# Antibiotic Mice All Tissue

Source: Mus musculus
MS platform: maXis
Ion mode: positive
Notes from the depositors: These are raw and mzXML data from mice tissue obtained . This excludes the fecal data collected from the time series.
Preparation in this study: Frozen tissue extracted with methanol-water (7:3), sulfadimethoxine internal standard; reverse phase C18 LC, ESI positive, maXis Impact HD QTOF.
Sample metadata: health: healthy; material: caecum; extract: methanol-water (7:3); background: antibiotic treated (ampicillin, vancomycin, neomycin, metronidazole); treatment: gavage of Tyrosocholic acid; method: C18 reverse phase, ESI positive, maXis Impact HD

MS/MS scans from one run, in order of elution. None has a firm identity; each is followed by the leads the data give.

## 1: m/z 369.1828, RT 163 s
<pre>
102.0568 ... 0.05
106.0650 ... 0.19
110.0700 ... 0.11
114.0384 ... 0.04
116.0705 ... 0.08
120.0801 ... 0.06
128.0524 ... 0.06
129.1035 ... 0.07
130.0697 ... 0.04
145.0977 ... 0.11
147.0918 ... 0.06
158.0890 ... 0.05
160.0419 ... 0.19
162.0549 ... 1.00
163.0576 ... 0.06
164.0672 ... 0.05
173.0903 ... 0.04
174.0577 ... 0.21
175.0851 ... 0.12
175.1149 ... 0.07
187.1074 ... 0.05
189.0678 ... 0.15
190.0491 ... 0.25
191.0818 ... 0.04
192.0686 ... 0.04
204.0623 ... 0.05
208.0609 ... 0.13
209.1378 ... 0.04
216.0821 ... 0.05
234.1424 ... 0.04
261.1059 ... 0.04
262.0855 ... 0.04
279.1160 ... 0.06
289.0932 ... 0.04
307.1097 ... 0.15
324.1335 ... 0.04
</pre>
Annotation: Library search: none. Formula candidates: C18H29N2O4S+ 0.25. Small ions: 116.0705 C5H10NO2+, 106.0650 C7H8N+.

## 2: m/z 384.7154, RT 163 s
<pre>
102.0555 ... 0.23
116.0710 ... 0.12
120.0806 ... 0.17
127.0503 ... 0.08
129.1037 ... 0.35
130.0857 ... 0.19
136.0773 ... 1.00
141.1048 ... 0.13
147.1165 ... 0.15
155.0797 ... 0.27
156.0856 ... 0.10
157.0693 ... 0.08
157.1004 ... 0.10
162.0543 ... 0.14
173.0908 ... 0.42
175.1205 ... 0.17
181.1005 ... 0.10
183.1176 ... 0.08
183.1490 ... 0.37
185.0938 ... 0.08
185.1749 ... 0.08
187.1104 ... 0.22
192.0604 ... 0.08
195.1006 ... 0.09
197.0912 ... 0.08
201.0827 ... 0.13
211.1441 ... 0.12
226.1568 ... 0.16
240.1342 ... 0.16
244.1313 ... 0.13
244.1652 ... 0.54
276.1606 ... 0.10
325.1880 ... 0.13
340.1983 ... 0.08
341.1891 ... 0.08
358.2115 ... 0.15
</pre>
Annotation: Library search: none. Formula: undetermined. Small ions: 157.1004 C12H13+, 147.1165 C11H15+, 116.0710 C5H10NO2+, 102.0555 C4H8NO2+.

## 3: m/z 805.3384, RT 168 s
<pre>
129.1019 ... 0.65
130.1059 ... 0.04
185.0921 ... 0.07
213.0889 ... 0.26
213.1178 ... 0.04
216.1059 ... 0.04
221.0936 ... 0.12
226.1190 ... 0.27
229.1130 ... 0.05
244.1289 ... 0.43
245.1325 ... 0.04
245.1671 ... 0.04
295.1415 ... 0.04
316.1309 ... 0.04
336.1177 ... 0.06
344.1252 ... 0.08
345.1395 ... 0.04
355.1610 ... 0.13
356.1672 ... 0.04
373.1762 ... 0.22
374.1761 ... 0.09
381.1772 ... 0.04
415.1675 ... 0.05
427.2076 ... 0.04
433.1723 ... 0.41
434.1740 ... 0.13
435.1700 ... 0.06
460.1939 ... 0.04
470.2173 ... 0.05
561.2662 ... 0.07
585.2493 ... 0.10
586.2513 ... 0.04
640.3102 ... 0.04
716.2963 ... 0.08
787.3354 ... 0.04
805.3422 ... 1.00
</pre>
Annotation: Ion formula probably C32H53N8O14S+.
Peaks: 129.1019 C6H13N2O+; 245.1671 C12H25N2OS+; 805.3422 C32H53N8O14S+ (precursor)

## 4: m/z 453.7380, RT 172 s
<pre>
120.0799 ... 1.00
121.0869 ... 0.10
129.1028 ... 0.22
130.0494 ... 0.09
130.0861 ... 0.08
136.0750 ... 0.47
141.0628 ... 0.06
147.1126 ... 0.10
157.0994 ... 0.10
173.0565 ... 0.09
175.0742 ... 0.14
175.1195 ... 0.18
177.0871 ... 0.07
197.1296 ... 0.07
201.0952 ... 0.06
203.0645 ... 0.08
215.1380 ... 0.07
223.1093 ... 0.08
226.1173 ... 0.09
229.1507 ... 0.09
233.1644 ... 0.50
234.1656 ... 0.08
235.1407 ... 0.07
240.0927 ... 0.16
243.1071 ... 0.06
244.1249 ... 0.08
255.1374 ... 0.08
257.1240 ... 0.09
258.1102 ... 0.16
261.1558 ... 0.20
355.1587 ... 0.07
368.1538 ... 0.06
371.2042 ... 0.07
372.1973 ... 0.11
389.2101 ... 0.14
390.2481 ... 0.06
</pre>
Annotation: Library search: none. Formula: undetermined. Small ions: 130.0494 C5H8NO3+, 129.1028 C6H13N2O+.

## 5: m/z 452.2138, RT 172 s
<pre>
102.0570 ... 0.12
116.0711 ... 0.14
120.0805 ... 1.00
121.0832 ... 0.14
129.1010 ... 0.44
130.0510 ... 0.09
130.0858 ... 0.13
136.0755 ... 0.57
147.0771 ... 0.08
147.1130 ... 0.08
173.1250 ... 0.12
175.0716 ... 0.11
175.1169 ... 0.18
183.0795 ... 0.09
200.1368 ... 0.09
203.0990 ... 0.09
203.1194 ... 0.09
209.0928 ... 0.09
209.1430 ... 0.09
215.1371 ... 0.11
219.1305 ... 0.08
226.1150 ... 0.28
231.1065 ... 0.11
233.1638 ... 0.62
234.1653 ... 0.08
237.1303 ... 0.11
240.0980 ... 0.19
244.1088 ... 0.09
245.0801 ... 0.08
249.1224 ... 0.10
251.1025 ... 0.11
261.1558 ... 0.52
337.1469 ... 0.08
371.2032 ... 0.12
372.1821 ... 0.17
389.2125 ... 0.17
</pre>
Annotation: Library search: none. Formula: undetermined. Small ions: 116.0711 C5H10NO2+.

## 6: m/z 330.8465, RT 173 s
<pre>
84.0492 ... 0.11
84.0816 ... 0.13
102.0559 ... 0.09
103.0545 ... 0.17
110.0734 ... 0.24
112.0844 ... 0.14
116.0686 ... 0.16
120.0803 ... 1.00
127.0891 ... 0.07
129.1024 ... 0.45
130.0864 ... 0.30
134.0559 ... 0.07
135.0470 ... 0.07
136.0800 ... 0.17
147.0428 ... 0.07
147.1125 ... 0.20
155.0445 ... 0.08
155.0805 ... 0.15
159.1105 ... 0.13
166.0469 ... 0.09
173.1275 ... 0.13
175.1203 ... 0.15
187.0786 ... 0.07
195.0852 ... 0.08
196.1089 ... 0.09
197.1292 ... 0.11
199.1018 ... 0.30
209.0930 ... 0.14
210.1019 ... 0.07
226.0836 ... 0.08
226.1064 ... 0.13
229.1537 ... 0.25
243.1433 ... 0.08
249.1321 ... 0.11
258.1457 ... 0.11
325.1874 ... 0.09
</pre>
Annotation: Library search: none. Formula: undetermined. Small ions: 130.0864 C6H12NO2+, 129.1024 C6H13N2O+, 103.0545 C8H7+, 84.0816 C5H10N+.

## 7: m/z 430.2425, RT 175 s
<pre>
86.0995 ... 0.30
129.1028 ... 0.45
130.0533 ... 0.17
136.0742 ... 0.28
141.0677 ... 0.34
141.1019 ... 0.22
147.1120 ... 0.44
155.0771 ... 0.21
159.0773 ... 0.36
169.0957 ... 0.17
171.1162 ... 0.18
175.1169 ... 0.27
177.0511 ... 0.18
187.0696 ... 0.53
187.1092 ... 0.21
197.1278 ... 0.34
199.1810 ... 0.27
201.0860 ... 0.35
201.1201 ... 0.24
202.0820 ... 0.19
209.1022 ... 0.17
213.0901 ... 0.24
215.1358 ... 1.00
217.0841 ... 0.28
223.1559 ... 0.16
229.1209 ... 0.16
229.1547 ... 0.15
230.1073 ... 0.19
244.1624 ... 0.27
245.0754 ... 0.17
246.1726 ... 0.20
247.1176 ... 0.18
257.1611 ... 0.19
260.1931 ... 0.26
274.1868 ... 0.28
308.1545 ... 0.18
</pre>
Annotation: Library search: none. Formula: undetermined. Small ions: 171.1162 C13H15+, 147.1120 C6H15N2O2+, 129.1028 C6H13N2O+.

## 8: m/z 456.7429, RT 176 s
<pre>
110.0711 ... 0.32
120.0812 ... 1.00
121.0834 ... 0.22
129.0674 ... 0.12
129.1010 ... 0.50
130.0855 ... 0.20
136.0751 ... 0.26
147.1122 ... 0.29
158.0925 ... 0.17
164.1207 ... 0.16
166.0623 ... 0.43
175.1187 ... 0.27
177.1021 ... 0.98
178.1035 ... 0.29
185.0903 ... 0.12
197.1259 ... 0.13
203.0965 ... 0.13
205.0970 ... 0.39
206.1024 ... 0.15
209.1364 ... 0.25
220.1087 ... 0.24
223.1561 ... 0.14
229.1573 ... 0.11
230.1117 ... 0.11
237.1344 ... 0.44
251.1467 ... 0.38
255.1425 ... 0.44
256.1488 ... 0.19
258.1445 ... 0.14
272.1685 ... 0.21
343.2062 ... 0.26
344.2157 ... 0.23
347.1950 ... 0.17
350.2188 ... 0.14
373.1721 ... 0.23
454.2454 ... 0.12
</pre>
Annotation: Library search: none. Formula: undetermined.

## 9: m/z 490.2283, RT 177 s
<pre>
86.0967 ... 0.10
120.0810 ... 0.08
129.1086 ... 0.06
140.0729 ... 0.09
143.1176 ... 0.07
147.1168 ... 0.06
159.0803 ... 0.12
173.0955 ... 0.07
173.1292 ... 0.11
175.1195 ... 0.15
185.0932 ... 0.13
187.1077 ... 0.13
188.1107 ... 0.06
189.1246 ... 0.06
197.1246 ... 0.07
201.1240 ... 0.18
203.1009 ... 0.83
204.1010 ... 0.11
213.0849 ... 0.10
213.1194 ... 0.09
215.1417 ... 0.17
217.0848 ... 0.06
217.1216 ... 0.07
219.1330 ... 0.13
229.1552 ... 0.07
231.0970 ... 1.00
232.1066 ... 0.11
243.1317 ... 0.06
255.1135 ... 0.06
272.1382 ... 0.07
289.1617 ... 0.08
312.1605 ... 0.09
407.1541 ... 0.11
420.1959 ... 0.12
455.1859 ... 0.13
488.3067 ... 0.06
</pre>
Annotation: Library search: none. Formula: undetermined. Small ions: 147.1168 C11H15+, 86.0967 C5H12N+.

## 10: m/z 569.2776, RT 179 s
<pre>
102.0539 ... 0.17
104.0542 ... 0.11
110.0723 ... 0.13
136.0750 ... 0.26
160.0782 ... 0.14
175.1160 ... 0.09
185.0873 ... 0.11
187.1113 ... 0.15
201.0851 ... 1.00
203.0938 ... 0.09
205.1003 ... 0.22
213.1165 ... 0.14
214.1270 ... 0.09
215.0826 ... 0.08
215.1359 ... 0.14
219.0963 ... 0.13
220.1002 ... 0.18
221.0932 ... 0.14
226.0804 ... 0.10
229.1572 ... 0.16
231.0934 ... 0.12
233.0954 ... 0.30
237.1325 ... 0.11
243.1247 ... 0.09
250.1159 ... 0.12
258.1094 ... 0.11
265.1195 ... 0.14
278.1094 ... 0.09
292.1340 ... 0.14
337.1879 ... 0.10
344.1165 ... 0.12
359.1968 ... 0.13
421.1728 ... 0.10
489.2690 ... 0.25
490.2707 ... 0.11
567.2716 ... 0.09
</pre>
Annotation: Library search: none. Formula: undetermined. Small ions: 102.0539 C4H8NO2+.

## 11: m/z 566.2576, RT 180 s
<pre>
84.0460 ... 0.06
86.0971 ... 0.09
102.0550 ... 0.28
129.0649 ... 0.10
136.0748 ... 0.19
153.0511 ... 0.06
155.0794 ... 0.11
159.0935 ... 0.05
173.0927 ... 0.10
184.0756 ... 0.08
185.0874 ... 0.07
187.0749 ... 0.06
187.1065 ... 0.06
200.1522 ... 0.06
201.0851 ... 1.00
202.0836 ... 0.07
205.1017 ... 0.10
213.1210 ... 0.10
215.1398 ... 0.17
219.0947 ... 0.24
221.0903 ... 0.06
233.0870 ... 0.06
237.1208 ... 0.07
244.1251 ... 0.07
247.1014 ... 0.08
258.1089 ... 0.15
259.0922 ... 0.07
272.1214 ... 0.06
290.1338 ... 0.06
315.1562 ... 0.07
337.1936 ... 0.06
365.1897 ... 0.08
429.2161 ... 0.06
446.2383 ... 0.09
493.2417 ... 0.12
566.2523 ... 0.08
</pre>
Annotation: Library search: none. Formula: undetermined. Small ions: 102.0550 C4H8NO2+, 86.0971 C5H12N+.

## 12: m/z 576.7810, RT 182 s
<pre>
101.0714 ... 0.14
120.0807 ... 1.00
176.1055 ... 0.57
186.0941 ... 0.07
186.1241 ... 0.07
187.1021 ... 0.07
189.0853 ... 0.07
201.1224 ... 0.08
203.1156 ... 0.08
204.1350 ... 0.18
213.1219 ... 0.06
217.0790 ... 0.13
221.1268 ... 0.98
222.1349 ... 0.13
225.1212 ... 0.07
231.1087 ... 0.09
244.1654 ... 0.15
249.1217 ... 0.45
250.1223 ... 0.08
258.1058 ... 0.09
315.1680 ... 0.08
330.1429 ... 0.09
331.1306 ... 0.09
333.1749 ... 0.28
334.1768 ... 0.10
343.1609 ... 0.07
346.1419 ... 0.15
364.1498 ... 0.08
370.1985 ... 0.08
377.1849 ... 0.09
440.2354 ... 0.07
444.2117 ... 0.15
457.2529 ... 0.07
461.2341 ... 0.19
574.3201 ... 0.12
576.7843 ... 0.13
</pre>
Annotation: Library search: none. Formula: undetermined. Small ions: 101.0714 C4H9N2O+.

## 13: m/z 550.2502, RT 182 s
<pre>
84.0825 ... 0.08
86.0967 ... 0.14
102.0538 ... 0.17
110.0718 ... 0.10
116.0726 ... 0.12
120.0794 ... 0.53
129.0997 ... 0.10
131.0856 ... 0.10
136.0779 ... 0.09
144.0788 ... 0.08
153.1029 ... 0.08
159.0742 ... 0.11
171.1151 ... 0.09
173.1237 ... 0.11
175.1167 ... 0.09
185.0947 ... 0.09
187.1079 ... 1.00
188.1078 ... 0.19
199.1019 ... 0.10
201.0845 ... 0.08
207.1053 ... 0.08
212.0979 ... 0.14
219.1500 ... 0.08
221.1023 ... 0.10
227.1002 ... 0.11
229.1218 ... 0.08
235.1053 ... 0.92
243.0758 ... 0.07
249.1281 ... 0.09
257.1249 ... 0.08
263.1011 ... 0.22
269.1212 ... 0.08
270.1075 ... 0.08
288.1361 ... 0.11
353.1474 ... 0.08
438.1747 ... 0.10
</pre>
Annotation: Likely formula C25H35N5O9 ([M+H]+, ion C25H36N5O9+). Class: Polypeptides. This scan alone may not settle the call.
Chance of each structure for C25H35N5O9 [M+H]+: CC(NC(=O)C1CCCN1C(=O)C(NC(=O)C(Cc1ccccc1)NC(=O)C(N)CC(=O)O)C(C)O)C(=O)O (in silico) (0.19); something else (0.81)
Peaks: 86.0967 C5H12N+; 102.0538 C4H8NO2+; 110.0718 C5H8N3+; 131.0856 C10H11+; 153.1029 C8H13N2O+; 171.1151 C13H15+; 185.0947 C13H13O+; 187.1079 C8H15N2O3+; 188.1078 C12H14NO+; 199.1019 C4H15N4O5+; 219.1500 C13H19N2O+; 229.1218 C15H17O2+; 243.0758 C13H11N2O3+; 249.1281 C18H17O+; 263.1011 C13H15N2O4+; 269.1212 C10H21O8+; 270.1075 C11H16N3O5+; 353.1474 C20H21N2O4+

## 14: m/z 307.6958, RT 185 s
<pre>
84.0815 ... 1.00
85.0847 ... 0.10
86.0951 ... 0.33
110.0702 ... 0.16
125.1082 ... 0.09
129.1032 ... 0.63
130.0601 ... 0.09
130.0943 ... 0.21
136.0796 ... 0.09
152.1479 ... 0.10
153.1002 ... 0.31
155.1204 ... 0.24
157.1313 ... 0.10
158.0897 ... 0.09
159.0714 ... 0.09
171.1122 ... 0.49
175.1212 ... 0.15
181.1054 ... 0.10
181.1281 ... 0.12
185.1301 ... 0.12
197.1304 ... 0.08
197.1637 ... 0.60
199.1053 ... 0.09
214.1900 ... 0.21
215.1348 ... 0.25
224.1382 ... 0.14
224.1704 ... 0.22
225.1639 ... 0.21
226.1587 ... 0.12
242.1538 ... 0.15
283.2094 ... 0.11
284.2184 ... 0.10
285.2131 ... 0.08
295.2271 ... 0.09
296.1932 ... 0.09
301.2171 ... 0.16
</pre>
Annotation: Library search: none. Formula: undetermined. Small ions: 86.0951 C5H12N+, 84.0815 C5H10N+.

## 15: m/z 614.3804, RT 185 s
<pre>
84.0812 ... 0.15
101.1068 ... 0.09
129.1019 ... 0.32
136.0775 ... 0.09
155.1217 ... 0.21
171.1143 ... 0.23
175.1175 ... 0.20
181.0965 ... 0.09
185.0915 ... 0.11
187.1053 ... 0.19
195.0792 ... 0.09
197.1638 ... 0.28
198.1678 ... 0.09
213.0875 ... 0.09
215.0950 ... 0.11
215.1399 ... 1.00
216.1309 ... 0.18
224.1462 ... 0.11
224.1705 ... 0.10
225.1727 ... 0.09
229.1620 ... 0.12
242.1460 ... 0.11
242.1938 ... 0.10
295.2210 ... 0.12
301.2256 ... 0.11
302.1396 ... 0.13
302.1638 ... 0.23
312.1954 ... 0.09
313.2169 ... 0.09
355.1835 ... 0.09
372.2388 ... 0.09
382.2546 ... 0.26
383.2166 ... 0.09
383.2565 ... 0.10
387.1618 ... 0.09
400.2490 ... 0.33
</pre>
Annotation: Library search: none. Formula: undetermined. Small ions: 101.1068 C5H13N2+, 84.0812 C5H10N+.
